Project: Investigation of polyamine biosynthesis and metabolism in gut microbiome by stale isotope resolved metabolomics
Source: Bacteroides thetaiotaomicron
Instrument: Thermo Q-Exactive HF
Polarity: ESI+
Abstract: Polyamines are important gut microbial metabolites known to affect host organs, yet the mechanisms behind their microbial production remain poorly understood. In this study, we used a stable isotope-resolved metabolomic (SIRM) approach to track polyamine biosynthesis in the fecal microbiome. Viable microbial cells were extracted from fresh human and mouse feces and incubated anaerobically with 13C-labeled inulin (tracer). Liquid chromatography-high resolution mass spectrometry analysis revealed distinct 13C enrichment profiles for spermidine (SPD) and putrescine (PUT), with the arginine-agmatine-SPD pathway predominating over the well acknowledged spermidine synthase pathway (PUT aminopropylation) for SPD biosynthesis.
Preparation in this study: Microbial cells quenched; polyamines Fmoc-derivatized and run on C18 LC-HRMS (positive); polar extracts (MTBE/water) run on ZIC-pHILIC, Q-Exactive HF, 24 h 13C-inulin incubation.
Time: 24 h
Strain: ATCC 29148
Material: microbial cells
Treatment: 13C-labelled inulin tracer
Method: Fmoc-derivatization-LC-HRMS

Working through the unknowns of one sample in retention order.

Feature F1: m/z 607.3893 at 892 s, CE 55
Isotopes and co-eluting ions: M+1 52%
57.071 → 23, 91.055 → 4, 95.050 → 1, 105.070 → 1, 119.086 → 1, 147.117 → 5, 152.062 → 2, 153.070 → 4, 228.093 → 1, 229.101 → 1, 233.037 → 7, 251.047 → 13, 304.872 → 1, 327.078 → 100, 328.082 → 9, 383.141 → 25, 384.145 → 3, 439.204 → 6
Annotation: C38H56O4P+; most likely C38H55O4P as [M+H]+. No structure assigned.

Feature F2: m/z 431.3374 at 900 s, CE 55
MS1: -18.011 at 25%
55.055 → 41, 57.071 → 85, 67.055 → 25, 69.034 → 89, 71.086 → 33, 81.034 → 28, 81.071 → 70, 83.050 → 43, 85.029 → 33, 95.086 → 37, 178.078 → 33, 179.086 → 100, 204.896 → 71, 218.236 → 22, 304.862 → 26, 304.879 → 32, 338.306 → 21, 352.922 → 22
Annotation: Best ion formula, uncertain: C24H47O6+. This spectrum alone may not be enough to confirm it. Confidence 0.72.
Peak formulas, by exact mass: 55.055 C4H7+; 57.071 C4H9+; 67.055 C5H7+; 69.034 C4H5O+; 71.086 C5H11+; 81.034 C5H5O+; 81.071 C6H9+; 83.050 C5H7O+; 85.029 C4H5O2+; 95.086 C7H11+

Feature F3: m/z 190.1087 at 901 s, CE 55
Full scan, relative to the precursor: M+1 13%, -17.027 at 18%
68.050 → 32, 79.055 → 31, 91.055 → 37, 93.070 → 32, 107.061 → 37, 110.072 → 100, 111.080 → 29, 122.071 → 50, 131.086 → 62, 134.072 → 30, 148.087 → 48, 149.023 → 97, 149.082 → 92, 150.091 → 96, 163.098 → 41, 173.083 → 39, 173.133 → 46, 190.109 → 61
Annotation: Best ion formula, uncertain: C9H12N5+. Confidence 0.78.
Peak formulas, by exact mass: 68.050 C4H6N+; 79.055 C6H7+; 107.061 C6H7N2+ (C3H5N3 lost); 110.072 C5H8N3+ (C4H4N2 lost); 122.071 C6H8N3+ (C3H4N2 lost); 134.072 C7H8N3+ (C2H4N2 lost); 148.087 C8H10N3+ (CH2N2 lost); 149.082 C7H9N4+ (C2H3N lost); 150.091 C7H10N4+•; 163.098 C8H11N4+ (HCN lost); 173.083 C9H9N4+ (NH3 lost); 190.109 C9H12N5+ (precursor)

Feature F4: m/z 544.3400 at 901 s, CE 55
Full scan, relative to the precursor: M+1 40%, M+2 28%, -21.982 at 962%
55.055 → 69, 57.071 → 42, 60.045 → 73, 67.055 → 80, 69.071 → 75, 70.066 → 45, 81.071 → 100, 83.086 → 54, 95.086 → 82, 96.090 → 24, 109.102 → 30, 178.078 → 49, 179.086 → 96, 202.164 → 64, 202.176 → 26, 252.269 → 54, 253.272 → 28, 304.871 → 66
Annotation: Low-mass fragments fit 109.102 C8H13+, 95.086 C7H11+, 83.086 C6H11+, 81.071 C6H9+, 70.066 C4H8N+. No formula scored well. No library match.

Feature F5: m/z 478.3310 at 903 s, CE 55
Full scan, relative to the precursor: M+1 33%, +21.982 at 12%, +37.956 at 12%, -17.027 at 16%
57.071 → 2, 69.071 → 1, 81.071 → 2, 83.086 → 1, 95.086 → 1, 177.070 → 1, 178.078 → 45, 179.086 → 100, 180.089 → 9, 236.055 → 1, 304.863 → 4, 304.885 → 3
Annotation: Best ion formula, uncertain: C31H44NO3+. Confidence 0.71.
Peak formulas, by exact mass: 178.078 C14H10+•; 179.086 C14H11+

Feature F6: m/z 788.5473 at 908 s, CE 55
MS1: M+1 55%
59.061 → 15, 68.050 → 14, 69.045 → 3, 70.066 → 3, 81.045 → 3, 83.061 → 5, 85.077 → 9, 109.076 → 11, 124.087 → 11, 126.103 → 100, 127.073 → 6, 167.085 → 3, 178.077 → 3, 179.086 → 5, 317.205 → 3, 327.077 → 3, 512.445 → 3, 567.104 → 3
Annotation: Low-mass fragments fit 126.103 C6H12N3+, 124.087 C6H10N3+, 109.076 C6H9N2+, 85.077 C4H9N2+, 83.061 C4H7N2+. No formula scored well. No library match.

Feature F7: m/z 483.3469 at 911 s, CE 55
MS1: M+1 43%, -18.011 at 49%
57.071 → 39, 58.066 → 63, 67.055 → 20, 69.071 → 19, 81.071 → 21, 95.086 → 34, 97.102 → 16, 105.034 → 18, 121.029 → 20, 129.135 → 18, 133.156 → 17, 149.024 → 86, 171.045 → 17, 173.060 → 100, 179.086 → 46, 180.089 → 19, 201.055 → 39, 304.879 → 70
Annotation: Best ion formula, uncertain: C31H47O4+. Confidence 0.72.
Peak formulas, by exact mass: 57.071 C4H9+; 67.055 C5H7+; 69.071 C5H9+; 81.071 C6H9+; 95.086 C7H11+; 97.102 C7H13+; 105.034 C7H5O+; 121.029 C7H5O2+; 149.024 C8H5O3+; 171.045 C11H7O2+; 173.060 C11H9O2+; 179.086 C14H11+; 201.055 C12H9O3+

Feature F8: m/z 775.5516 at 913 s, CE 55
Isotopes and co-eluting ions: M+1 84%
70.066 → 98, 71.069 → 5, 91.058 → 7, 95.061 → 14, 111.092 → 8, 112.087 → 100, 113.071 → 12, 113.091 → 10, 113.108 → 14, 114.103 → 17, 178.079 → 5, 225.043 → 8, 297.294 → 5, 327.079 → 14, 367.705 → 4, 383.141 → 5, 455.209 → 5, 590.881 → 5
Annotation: Low-mass fragments fit 114.103 C5H12N3+, 113.108 C6H13N2+, 113.071 C5H9N2O+, 112.087 C5H10N3+, 111.092 C6H11N2+, 95.061 C5H7N2+, 70.066 C4H8N+. No formula scored well. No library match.
